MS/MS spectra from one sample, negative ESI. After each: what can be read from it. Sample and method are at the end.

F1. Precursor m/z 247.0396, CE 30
80.9652(100) "HO3S- loss of C8H10N2O2"
247.0396(78) "C8H11N2O5S- (precursor)"
165.0671(19) "C8H9N2O2- loss of H2O3S"
Likely formula C8H12N2O5S ([M-H]-, ion C8H11N2O5S-). Retention time: 78 s.

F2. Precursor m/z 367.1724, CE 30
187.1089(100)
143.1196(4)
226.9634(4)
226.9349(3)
Losses from the precursor: C6H12O6 to 187.1089. Formula candidates: C14H27N2O9- (score 0.82, explains 66%). Under C14H27N2O9-: main product ions: 187.1089 C8H15N2O3-, 143.1196 C7H15N2O-. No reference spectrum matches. Retention time: 79 s.

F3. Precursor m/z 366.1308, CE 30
128.0356(100) "C5H6NO3-"
237.0887(78) "C11H13N2O4- loss of C5H7NO3"
273.0881(41) "C14H13N2O4- loss of C2H7NO3"
366.1305(38) "C16H20N3O7- (precursor)"
322.1405(35) "C15H20N3O5- loss of CO2"
146.0459(32) "C5H8NO4-"
113.0358(31) "C4H5N2O2-"
219.0780(18) "C11H11N2O3- loss of C5H9NO4"
102.0565(17) "C4H8NO2-"
74.0247(14) "C2H4NO2-"
167.0464(11) "C7H7N2O3- loss of C9H13NO4"
216.0998(10) "C8H14N3O4- loss of C8H6O3"
114.0563(7) "C5H8NO2-"
204.1033(6) "C12H14NO2- loss of C4H6N2O5"
329.2202(5)
[M-H]- of C16H21N3O7; a weak lead is Gly-Tyr-Glu, NCC(=O)NC(Cc1ccc(O)cc1)C(=O)NC(CCC(=O)O)C(=O)O or something close to it. Retention time: 96 s.
Chance of each structure for C16H21N3O7 [M-H]-: Gly-Tyr-Glu, NCC(=O)NC(Cc1ccc(O)cc1)C(=O)NC(CCC(=O)O)C(=O)O (0.64) | not listed (0.36)

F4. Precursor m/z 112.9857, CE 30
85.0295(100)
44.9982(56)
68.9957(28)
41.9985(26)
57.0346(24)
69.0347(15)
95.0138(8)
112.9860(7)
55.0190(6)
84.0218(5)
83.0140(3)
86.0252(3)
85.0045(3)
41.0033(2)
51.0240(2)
Composition C2F3O2-; not identified further. Much of the strong signal is not assigned to this ion. The spectrum may be mixed. Retention time: 104 s.

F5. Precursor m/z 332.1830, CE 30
297.1096(100)
244.1305(93) "C10H18N3O4- loss of C4H8O2"
288.1574(84) "C12H22N3O5- loss of C2H4O"
74.0248(63) "C2H4NO2-"
267.0983(55)
139.0876(40) "C7H11N2O- loss of C7H15NO5"
200.1408(39) "C9H18N3O2- loss of C5H8O4"
314.1368(37)
104.0354(21) "C3H6NO3-"
253.1208(21)
169.0988(16) "C8H13N2O2- loss of C6H13NO4"
235.1099(15) "C12H15N2O3- loss of C2H11NO3"
332.1831(15) "C14H26N3O6- (precursor)"
217.1205(13)
187.1099(13)
223.1098(13) "C11H15N2O3- loss of C3H11NO3"
227.1043(12) "C10H15N2O4- loss of C4H11NO2"
113.0360(12) "C4H5N2O2-"
205.0990(12) "C11H13N2O2- loss of C3H13NO4"
240.1356(11) "C11H18N3O3- loss of C3H8O3"
284.1252(11) "C12H18N3O5- loss of C2H8O"
117.0674(10) "C4H9N2O2-"
Composition C14H26N3O6-; not identified further. Likely class: Polypeptides. The spectrum may be mixed. Retention time: 119 s.

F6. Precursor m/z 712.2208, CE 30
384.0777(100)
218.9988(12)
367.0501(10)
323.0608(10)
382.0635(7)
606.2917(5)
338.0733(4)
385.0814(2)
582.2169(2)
Formula candidates: C30H38N3O17- (score 0.79, explains 82%). Top candidate: [M-H]- of C30H39N3O17. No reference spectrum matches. Retention time: 124 s.

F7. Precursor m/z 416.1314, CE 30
128.0354(100) "C5H6NO3-"
146.0460(40) "C5H8NO4-"
140.0356(27) "C6H6NO3-"
87.0088(13) "C3H3O3-"
239.0673(9) "C10H11N2O5- loss of C6H11NO5"
257.0776(8) "C10H13N2O6- loss of C6H9NO4"
287.0896(8) "C11H15N2O7- loss of C5H7NO3"
372.1888(8)
213.0874(7) "C9H13N2O4-"
416.1327(7) "C16H22N3O10- (precursor)"
158.0463(6) "C6H8NO4-"
127.0517(5) "C5H7N2O2-"
398.1222(4)
381.1223(4)
227.1049(3)
102.0561(3)
114.0561(3)
86.0250(3)
199.0731(3)
130.0878(2)
74.0247(2)
Likely formula C16H23N3O10 ([M-H]-, ion C16H22N3O10-). Retention time: 176 s.

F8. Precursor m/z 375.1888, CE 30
331.1624(100) "C13H23N4O6- loss of C2H4O"
301.1516(27) "C12H21N4O5- loss of C3H6O2"
257.1623(26) "C11H21N4O3- loss of C4H6O4"
130.0873(14) "C6H12NO2-"
103.0513(13) "C3H7N2O2-"
313.1503(11)
375.1879(10) "C15H27N4O7- (precursor)"
187.1087(8) "C8H15N2O3- loss of C7H12N2O4"
200.1408(8) "C9H18N3O2- loss of C6H9NO5"
145.0622(7) "C5H9N2O3-"
242.1230(5)
211.0813(4)
210.0768(4)
331.2132(4)
169.0984(4)
226.9505(4)
146.0653(4)
241.1211(3)
200.0682(3)
160.0735(3)
113.0357(3)
170.0579(3)
Tentative composition C15H27N4O7-. Retention time: 186 s.

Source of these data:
Organism: Lacticaseibacillus casei
Mass spectrometer: Thermo Orbitrap Exploris 120
Study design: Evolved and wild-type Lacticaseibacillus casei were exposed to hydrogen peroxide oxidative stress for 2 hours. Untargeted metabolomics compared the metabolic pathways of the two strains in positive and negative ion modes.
Genotype: evolved strain
Treatment: hydrogen peroxide oxidative stress
Material: bacterial cells
Time: 2 hours
Medium: MRS
Dose: 1.5 mM
Method: negative ion mode, reversed phase
Study: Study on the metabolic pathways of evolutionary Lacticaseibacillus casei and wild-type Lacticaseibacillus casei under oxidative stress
